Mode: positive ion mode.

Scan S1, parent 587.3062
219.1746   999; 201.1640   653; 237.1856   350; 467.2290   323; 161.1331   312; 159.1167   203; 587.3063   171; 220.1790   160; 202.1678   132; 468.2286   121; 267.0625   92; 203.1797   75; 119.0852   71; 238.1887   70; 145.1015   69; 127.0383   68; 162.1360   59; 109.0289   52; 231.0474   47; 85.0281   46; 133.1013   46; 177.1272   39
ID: Tentative composition C29H47O12+. This scan alone may not settle the call. Confidence 0.82. tR 3.8 min.

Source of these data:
Sample origin: Citrus sinensis
Acquired on: maXis 4G
Preparation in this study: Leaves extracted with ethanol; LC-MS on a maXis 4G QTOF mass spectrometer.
Method: maXis 4G LC-MS
Material: leaf
Extract: ethanol
Title: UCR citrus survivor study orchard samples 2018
